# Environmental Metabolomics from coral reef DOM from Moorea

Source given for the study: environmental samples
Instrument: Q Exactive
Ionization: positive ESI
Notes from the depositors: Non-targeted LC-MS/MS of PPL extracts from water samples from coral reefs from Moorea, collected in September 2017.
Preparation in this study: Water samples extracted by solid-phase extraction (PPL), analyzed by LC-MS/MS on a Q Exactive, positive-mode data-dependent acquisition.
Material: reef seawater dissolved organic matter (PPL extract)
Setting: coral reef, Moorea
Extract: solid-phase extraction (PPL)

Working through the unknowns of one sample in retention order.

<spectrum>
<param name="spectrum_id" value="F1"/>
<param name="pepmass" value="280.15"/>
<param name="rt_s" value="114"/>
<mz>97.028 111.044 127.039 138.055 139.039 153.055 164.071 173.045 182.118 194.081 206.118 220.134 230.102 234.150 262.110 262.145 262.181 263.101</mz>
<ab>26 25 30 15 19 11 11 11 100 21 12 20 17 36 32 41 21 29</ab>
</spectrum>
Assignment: By mass alone: 111.044 C6H7O2+.

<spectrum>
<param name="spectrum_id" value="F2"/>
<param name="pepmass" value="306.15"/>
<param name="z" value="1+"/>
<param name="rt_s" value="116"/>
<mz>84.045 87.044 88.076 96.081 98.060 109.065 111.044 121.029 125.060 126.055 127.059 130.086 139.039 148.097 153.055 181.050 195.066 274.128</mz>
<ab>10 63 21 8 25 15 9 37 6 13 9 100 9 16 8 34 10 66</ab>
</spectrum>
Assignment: By mass alone: 148.097 C6H14NO3+, 130.086 C6H12NO2+, 126.055 C6H8NO2+, 125.060 C7H9O2+, 111.044 C6H7O2+, 109.065 C7H9O+, 98.060 C5H8NO+, 96.081 C6H10N+, 88.076 C4H10NO+, 87.044 C4H7O2+, 84.045 C4H6NO+.

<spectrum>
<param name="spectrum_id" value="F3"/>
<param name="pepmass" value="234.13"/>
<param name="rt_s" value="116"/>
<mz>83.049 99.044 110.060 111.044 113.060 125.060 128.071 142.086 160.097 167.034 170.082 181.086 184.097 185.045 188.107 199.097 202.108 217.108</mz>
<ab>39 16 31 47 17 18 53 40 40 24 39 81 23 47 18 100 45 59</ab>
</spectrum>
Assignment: Not annotated.
